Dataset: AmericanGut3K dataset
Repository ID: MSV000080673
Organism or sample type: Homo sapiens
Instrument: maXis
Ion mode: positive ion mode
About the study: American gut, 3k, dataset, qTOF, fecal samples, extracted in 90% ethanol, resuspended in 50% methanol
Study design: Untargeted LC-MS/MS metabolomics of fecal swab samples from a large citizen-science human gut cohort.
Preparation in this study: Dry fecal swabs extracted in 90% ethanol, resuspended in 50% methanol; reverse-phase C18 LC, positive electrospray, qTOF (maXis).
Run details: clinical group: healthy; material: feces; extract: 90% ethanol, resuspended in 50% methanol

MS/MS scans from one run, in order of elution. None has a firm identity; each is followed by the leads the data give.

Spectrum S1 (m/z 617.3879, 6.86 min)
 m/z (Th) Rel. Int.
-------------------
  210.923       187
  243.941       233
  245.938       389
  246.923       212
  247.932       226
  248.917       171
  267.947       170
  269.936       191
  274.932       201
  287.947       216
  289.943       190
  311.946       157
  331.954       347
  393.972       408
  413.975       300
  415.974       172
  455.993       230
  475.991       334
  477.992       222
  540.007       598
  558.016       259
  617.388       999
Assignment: Tentative composition C30H58NaO11+. This scan alone may not settle the call. Some main peaks are unassigned, so the spectrum may be mixed.

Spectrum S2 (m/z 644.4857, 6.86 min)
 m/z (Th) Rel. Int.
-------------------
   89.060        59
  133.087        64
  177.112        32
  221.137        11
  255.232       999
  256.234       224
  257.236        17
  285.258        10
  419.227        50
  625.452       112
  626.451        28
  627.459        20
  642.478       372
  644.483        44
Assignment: Tentative composition C34H71KNO7+. This ion alone may not settle the call. Estimated probability 0.66.
Fragment ions: 255.232 C16H31O2+ | 644.483 C34H71KNO7+ (precursor)

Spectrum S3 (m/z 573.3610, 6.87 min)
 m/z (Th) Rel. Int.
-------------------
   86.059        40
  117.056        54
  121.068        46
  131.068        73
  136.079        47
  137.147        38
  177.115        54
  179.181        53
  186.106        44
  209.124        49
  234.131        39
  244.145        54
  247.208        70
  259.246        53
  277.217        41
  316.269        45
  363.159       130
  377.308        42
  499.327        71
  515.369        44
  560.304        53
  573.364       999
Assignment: Small ions: 86.059 C4H8NO+. Formula: undetermined. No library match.

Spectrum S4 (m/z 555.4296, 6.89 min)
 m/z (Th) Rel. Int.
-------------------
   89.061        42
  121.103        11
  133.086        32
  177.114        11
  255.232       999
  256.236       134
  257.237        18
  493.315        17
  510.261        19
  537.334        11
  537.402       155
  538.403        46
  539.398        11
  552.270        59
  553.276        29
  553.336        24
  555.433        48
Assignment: Ranked ion formulas (unconfirmed): C30H59N4O3S+ (score 0.10, explains 58%). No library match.

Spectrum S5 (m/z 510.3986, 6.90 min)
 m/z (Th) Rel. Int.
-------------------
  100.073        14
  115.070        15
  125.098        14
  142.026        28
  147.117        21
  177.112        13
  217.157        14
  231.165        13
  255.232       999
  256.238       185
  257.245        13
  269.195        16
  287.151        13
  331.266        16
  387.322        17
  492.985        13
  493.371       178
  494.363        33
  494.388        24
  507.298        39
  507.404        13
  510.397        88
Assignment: Tentatively CCCCCCCCCCCCCC(=O)OCCOCCOCCOCCOCCOCCO or a related isomer (C26H52O8, [M+NH4]+). Class: Fatty Acyls. Estimated probability 0.57.
Chance of each structure for C26H52O8 [M+NH4]+: 0.57 CCCCCCCCCCCCCC(=O)OCCOCCOCCOCCOCCOCCO | 0.43 other
Fragment ions: 255.232 C16H31O2+ | 493.371 C26H53O8+ loss of NH3 | 510.397 C26H56NO8+ (precursor)

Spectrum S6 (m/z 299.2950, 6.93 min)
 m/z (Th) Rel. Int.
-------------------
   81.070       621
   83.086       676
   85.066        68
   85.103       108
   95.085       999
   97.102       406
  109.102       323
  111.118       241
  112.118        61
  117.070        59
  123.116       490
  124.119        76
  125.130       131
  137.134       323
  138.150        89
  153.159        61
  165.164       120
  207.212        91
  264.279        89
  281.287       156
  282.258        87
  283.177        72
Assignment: Tentative composition C19H39O2+. This ion alone may not settle the call. Estimated probability 0.88.
Fragment ions: 81.070 C6H9+ | 83.086 C6H11+ | 85.066 C5H9O+ | 95.085 C7H11+ | 123.116 C9H15+

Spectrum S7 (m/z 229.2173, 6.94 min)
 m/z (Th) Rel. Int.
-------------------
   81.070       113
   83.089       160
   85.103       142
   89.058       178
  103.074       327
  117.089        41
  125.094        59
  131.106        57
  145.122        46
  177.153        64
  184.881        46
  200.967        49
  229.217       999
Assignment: The ion is C14H29O2+. This scan alone may not settle the call.

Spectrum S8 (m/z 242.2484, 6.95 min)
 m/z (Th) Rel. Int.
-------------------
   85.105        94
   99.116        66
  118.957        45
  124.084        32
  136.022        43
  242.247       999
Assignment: Tentative composition C15H32NO+.

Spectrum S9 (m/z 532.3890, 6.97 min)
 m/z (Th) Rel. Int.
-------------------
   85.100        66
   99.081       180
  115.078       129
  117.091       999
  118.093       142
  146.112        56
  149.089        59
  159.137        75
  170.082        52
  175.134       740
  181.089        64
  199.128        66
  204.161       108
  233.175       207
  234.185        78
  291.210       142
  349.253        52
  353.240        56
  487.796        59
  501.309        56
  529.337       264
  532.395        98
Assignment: Small ions: 170.082 C8H12NO3+, 117.091 C6H13O2+, 99.081 C6H11O+. Formula: undetermined. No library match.

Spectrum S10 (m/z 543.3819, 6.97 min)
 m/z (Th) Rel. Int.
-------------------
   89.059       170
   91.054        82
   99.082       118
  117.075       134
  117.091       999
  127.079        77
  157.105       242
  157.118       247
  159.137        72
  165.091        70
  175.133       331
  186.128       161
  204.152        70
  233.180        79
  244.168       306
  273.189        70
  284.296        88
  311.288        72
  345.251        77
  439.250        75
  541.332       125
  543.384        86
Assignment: Small ions: 91.054 C7H7+, 89.059 C4H9O2+. Possible markers: 89.059 (polyethylene glycol unit). Ranked ion formulas (unconfirmed): C29H55N2O5S+ (score 0.14, explains 62%). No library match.

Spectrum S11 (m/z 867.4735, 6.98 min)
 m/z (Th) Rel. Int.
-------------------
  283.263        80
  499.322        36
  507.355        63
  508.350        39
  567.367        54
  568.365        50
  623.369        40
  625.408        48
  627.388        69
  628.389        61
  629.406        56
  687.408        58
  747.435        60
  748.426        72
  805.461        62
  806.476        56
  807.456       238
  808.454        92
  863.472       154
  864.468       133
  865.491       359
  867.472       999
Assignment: Losses from the precursor: C6H12O6 to 687.408. Formula: undetermined. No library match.

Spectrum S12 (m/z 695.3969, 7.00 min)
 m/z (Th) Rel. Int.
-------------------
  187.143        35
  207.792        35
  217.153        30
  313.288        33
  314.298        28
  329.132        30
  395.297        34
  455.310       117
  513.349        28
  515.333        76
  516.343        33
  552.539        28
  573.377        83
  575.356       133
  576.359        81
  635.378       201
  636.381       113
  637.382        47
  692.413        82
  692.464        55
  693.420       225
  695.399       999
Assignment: Tentative composition C35H60NaO12+. This scan alone may not settle the call. Estimated probability 0.78.
Fragment ions: 313.288 C23H37+ | 314.298 C23H38+• | 329.132 C26H17+ | 395.297 C20H43O7+ | 455.310 C27H44NaO4+ | 515.333 C29H48NaO6+ | 516.343 C29H49NaO6+• | 576.359 C31H53NaO8+• | 636.381 C33H57NaO10+• | 695.399 C35H60NaO12+ (precursor)

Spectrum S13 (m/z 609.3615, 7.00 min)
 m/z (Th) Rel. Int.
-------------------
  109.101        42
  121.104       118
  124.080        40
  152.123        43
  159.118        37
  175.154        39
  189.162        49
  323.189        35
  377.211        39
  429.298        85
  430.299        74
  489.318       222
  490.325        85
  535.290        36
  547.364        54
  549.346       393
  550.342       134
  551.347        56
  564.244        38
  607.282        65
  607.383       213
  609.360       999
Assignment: Losses from the precursor: C6H12O6 to 429.298. Small ions: 109.101 C8H13+. Formula: undetermined. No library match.

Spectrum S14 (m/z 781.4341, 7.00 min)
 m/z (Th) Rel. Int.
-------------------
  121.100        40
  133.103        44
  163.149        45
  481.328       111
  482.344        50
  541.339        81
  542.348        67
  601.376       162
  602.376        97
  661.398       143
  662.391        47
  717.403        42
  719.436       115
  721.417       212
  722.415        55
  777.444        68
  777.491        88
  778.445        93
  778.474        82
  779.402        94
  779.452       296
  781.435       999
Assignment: Tentative composition C39H66NaO14+. This scan alone may not settle the call.

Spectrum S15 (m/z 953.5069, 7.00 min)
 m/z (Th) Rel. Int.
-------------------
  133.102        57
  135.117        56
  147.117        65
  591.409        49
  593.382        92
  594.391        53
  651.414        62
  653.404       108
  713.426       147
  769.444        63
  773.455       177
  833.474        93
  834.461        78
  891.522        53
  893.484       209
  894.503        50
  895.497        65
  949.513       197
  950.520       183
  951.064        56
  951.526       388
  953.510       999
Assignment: Tentative composition C47H78NaO18+. Estimated probability 0.60.
Fragment ions: 135.117 C10H15+ | 147.117 C11H15+ | 593.382 C35H54NaO6+ | 594.391 C35H55NaO6+• | 769.444 C42H66NaO11+ | 893.484 C45H74NaO16+ loss of C2H4O2 | 895.497 C45H76NaO16+ loss of C2H2O2 | 953.510 C47H78NaO18+ (precursor)

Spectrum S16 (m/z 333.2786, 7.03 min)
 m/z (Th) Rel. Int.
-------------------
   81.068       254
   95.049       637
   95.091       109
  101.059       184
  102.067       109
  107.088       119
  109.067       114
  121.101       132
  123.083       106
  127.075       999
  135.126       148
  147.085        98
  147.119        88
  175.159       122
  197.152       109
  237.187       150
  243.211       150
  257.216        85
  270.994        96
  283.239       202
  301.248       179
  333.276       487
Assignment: Tentative composition C22H37O2+. Estimated probability 0.87.
Chance of each structure for C22H36O2 [M+H]+: 0.32 Ganaxolone, CC(=O)C1CCC2C3CCC4CC(C)(O)CCC4(C)C3CCC12C | 0.68 other
Fragment ions: 95.049 C6H7O+ | 101.059 C5H9O2+ | 121.101 C9H13+ | 127.075 C7H11O2+ | 243.211 C18H27+ loss of C4H10O2 | 333.276 C22H37O2+ (precursor)

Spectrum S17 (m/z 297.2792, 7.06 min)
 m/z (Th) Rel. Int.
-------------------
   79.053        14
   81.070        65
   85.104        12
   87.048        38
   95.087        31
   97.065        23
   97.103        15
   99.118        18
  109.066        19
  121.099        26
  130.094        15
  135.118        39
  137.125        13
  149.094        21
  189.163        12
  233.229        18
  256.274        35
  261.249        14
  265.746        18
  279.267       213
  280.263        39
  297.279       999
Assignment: Probably FA 19:1, C19H36O2, as [M+H]+. Estimated probability 0.85.
Fragment ions: 81.070 C6H9+ | 97.065 C6H9O+ | 279.267 C19H35O+ loss of H2O | 297.279 C19H37O2+ (precursor)

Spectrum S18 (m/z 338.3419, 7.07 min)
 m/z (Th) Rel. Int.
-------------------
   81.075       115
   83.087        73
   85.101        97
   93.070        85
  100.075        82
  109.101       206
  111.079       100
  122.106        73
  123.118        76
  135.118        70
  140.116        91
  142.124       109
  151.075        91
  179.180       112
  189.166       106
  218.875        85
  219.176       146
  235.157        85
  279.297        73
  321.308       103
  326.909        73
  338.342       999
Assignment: Tentative composition C22H44NO+.

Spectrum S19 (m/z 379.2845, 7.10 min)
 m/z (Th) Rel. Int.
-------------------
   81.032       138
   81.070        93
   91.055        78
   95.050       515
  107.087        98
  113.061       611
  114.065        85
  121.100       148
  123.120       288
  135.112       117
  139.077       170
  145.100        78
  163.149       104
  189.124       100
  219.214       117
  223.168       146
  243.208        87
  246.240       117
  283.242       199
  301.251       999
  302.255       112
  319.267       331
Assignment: The ion is C23H39O4+. This scan alone may not settle the call. Estimated probability 0.96.
Fragment ions: 81.032 C5H5O+ | 81.070 C6H9+ | 95.050 C6H7O+ | 121.100 C9H13+ | 145.100 C11H13+ | 163.149 C12H19+ | 223.168 C14H23O2+ | 283.242 C21H31+ loss of C2H8O4 | 301.251 C21H33O+ loss of C2H6O3

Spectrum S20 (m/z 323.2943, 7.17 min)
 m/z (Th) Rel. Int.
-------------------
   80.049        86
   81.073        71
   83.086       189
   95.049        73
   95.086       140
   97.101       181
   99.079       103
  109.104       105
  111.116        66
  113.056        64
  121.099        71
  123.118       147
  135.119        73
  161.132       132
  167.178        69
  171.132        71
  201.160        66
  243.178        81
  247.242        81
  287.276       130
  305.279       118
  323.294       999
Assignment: The ion is C21H39O2+.

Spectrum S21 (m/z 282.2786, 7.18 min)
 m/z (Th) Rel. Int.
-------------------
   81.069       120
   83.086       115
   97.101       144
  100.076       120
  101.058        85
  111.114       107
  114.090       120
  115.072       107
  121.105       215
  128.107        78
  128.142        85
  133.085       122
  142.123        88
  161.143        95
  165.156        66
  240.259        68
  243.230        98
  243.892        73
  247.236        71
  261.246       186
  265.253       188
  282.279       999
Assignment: The ion is C18H36NO+.

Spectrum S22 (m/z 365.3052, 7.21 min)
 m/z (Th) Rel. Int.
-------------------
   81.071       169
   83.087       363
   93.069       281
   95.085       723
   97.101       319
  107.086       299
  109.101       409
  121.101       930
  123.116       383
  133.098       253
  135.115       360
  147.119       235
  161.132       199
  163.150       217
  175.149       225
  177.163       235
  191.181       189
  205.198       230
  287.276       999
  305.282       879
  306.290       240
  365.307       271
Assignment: The ion is C23H41O3+. Estimated probability 1.00.
Fragment ions: 93.069 C7H9+ | 95.085 C7H11+ | 97.101 C7H13+ | 107.086 C8H11+ | 109.101 C8H13+ | 121.101 C9H13+ | 123.116 C9H15+ | 161.132 C12H17+ | 175.149 C13H19+ | 177.163 C13H21+ | 305.282 C21H37O+ loss of C2H4O2 | 365.307 C23H41O3+ (precursor)
